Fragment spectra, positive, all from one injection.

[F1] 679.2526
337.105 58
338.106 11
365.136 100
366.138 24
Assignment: Ranked ion formulas (unconfirmed): C40H39O10+, score 0.17. RT = 1.8 min

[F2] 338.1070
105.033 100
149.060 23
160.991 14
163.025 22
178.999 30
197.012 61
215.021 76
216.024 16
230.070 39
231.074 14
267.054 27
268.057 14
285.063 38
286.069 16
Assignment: Best ion formula, uncertain: C18H18NaO5+. What was isolated is the M+1 isotope of that ion. RT = 3.8 min

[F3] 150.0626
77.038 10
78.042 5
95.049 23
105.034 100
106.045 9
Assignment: Ion formula C9H9O2+; adduct and structure open. What was isolated is the M+1 isotope of that ion. Estimated probability 0.97. RT = 3.4 min

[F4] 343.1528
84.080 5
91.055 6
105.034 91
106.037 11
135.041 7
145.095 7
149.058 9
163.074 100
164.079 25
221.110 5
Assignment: Tentatively Di(propylene glycol) dibenzoate, CC(COCC(C)OC(=O)c1ccccc1)OC(=O)c1ccccc1 (C20H22O5, [M+H]+). Estimated probability 0.60. RT = 4.1 min.
Candidates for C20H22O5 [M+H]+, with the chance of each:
Di(propylene glycol) dibenzoate, CC(COCC(C)OC(=O)c1ccccc1)OC(=O)c1ccccc1 0.60
2-(2-benzoyloxypropoxy)propyl benzoate, CC(COC(=O)c1ccccc1)OCC(C)OC(=O)c1ccccc1 0.11
3-(3-benzoyloxypropoxy)propyl benzoate, O=C(OCCCOCCCOC(=O)c1ccccc1)c1ccccc1 0.10
2-(1-benzoyloxypropan-2-yloxy)propyl benzoate, CC(COC(=O)c1ccccc1)OC(C)COC(=O)c1ccccc1 0.09
other 0.10
Assigned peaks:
91.055 C7H7+
105.034 C7H5O+
149.058 C9H9O2+ (C11H14O3 lost)
163.074 C10H11O2+ (C10H12O3 lost)

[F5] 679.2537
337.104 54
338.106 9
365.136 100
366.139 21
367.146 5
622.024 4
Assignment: Ranked ion formulas (unconfirmed): C40H39O10+, score 0.13. RT = 0.1 min

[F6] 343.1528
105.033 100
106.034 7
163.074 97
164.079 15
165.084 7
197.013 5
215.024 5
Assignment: Ion formula C20H23O5+; adduct and structure open. This scan alone may not settle the call. Much of the strong signal is not assigned to this ion. RT = 4.2 min

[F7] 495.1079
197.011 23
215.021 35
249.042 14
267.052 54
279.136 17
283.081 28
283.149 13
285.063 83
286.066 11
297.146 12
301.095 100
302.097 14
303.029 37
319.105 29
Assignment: Ranked ion formulas (unconfirmed): C21H23N2O10S+, score 0.23. RT = 3.8 min

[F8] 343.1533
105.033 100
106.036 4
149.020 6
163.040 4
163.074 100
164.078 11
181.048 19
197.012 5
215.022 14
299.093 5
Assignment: Tentatively Di(propylene glycol) dibenzoate, CC(COCC(C)OC(=O)c1ccccc1)OC(=O)c1ccccc1 (C20H22O5, [M+H]+). Estimated probability 0.59. RT = 3.4 min.
Candidates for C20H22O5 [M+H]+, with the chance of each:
Di(propylene glycol) dibenzoate, CC(COCC(C)OC(=O)c1ccccc1)OC(=O)c1ccccc1 0.59
2-(2-benzoyloxypropoxy)propyl benzoate, CC(COC(=O)c1ccccc1)OCC(C)OC(=O)c1ccccc1 0.11
3-(3-benzoyloxypropoxy)propyl benzoate, O=C(OCCCOCCCOC(=O)c1ccccc1)c1ccccc1 0.10
2-(1-benzoyloxypropan-2-yloxy)propyl benzoate, CC(COC(=O)c1ccccc1)OC(C)COC(=O)c1ccccc1 0.09
other 0.11
Assigned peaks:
105.033 C7H5O+
163.040 C9H7O3+ (C11H16O2 lost)
163.074 C10H11O2+ (C10H12O3 lost)
299.093 C17H15O5+ (C3H8 lost)

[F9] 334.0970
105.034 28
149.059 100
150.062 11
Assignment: Not annotated. RT = 2.1 min

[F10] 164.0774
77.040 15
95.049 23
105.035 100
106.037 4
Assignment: Ion formula C10H11O2+; adduct and structure open. What was isolated is the M+1 isotope of that ion. Estimated probability 0.95. RT = 4.4 min

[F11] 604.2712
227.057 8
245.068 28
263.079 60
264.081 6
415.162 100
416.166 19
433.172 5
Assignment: C30H39N5NaO7+; most likely C30H39N5O7 as [M+Na]+. No structure assigned. This ion alone may not settle the call. Estimated probability 0.72. RT = 3.5 min

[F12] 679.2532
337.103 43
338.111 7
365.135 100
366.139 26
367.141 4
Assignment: Ranked ion formulas (unconfirmed): C40H39O10+, score 0.14. RT = 0.7 min

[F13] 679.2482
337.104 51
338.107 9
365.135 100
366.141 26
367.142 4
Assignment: Ranked ion formulas (unconfirmed): C29H43O18+, score 0.26. RT = 4.1 min

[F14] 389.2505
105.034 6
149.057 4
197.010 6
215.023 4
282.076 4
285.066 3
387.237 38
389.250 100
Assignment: Ranked ion formulas (unconfirmed): C18H38NaO7+, score 0.28. RT = 4.3 min

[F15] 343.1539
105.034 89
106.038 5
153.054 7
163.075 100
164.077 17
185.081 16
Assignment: Tentatively Di(propylene glycol) dibenzoate, CC(COCC(C)OC(=O)c1ccccc1)OC(=O)c1ccccc1 (C20H22O5, [M+H]+). Estimated probability 0.60. RT = 2.2 min.
Candidates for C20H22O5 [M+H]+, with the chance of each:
Di(propylene glycol) dibenzoate, CC(COCC(C)OC(=O)c1ccccc1)OC(=O)c1ccccc1 0.60
2-(2-benzoyloxypropoxy)propyl benzoate, CC(COC(=O)c1ccccc1)OCC(C)OC(=O)c1ccccc1 0.11
3-(3-benzoyloxypropoxy)propyl benzoate, O=C(OCCCOCCCOC(=O)c1ccccc1)c1ccccc1 0.10
2-(1-benzoyloxypropan-2-yloxy)propyl benzoate, CC(COC(=O)c1ccccc1)OC(C)COC(=O)c1ccccc1 0.09
other 0.10
Assigned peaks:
105.034 C7H5O+
153.054 C8H9O3+ (C12H14O2 lost)
163.075 C10H11O2+ (C10H12O3 lost)
185.081 C9H13O4+ (C11H10O lost)

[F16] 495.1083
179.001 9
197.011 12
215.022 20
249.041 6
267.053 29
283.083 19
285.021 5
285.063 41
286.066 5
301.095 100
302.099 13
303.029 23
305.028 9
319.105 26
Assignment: Ranked ion formulas (unconfirmed): C21H23N2O10S+, score 0.20. RT = 3.8 min

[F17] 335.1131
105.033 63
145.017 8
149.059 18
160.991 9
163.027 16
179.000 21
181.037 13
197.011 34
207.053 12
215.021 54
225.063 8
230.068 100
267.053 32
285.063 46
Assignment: Reads as metal adduct ion. Estimated probability 0.52. RT = 3.7 min

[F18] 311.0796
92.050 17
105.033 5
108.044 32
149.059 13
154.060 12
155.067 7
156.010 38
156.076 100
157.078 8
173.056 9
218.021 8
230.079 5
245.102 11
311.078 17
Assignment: Likely Sulfadimethoxine, COc1cc(NS(=O)(=O)c2ccc(N)cc2)nc(OC)n1 (C12H14N4O4S, [M+H]+). Estimated probability 0.78. RT = 3.9 min.
Candidates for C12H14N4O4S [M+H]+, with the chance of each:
Sulfadimethoxine, COc1cc(NS(=O)(=O)c2ccc(N)cc2)nc(OC)n1 0.78
sulphamoprine, COc1cc(OC)nc(NS(=O)(=O)c2ccc(N)cc2)n1 0.09
Sulfadoxine, COc1ncnc(NS(=O)(=O)c2ccc(N)cc2)c1OC 0.05
other 0.08
Assigned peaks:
92.050 C6H6N+ from *c1ccc(N)cc1
105.033 C7H5O+
108.044 C6H6NO+
149.059 C9H9O2+ (C3H6N4O2S lost)
154.060 C6H8N3O2+ from *Nc1cc(OC)nc(OC)n1
156.076 C6H10N3O2+ from *Nc1cc(OC)nc(OC)n1
173.056 C6H9N2O4+ (C6H6N2S lost)
245.102 C12H13N4O2+ (H2O2S lost)
311.078 C12H15N4O4S+ precursor

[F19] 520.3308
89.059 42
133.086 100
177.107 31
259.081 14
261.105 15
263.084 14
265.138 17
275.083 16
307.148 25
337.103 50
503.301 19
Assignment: Best structure, with high confidence: undecaethylene glycol, OCCOCCOCCOCCOCCOCCOCCOCCOCCOCCOCCO (C22H46O12, [M+NH4]+). RT = 3.2 min

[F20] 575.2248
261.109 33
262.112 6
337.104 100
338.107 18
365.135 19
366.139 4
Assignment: Best ion formula, uncertain: C31H36NaO9+. Estimated probability 0.60. RT = 4.5 min.
Assigned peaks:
261.109 C13H18NaO4+

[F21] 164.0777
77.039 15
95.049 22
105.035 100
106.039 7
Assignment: Ion formula C10H11O2+; adduct and structure open. What was isolated is the M+1 isotope of that ion. Estimated probability 0.95. RT = 4.5 min

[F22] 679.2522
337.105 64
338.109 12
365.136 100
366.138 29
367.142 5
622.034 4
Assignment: Ranked ion formulas (unconfirmed): C40H39O10+, score 0.14. RT = 1.3 min

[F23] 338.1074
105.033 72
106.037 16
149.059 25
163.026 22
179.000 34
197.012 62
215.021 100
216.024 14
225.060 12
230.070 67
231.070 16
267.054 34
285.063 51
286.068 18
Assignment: Best ion formula, uncertain: C18H18NaO5+. What was isolated is the M+1 isotope of that ion. RT = 3.8 min

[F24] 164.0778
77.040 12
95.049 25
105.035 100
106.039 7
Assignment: Ion formula C10H11O2+; adduct and structure open. What was isolated is the M+1 isotope of that ion. Estimated probability 0.94. RT = 4.4 min

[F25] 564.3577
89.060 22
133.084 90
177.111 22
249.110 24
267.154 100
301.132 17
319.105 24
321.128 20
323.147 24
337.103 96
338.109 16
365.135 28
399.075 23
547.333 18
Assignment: Ion formula C24H54NO13+; adduct and structure open. This scan alone may not settle the call. Much of the strong signal is not assigned to this ion. RT = 3.3 min

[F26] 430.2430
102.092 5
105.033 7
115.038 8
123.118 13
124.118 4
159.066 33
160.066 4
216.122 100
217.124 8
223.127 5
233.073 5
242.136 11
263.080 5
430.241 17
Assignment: Likely COC(=O)CCC(=O)OCCN1C(C)(C)CC(OC(=O)CCC(=O)OC)CC1(C)C (C21H35NO8, [M+H]+). Estimated probability 0.77. RT = 3.5 min.
Candidates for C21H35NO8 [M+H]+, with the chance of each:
COC(=O)CCC(=O)OCCN1C(C)(C)CC(OC(=O)CCC(=O)OC)CC1(C)C 0.77
other 0.23
Assigned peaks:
102.092 C5H12NO+
105.033 C7H5O+
115.038 C5H7O3+ from *C(=O)CCC(=O)OC
123.118 C9H15+
159.066 C7H11O4+ from *CCOC(=O)CCC(=O)OC
216.122 C10H18NO4+
263.080 C10H15O8+ (C11H21N lost)
430.241 C21H36NO8+ precursor

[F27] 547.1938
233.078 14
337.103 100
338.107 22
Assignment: Ranked ion formulas (unconfirmed): C26H31N2O11+, score 0.10. RT = 4.1 min

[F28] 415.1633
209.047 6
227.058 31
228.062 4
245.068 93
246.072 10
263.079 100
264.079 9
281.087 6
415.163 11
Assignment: Best ion formula, uncertain: C19H27O10+. Possibly formed in the source. Estimated probability 0.65. RT = 3.5 min.
Assigned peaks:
209.047 C10H9O5+
245.068 C10H13O7+ (C9H14O3 lost)
263.079 C10H15O8+ (C9H12O2 lost)
281.087 C10H17O9+ (C9H10O lost)
415.163 C19H27O10+ precursor

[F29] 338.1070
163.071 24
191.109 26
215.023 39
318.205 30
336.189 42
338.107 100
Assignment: Best ion formula, uncertain: C18H18NaO5+. What was isolated is the M+1 isotope of that ion. RT = 3.6 min

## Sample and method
Organism: Homo sapiens
Instrument: maXis
Study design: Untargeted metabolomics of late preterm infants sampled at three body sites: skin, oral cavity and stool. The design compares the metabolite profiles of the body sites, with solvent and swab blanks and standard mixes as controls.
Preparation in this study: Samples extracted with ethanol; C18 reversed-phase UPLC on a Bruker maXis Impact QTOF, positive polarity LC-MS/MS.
Clinical group: healthy late preterm infant
Material: skin swab
Method: C18 RP-UPLC maXis Impact positive mode
Tags: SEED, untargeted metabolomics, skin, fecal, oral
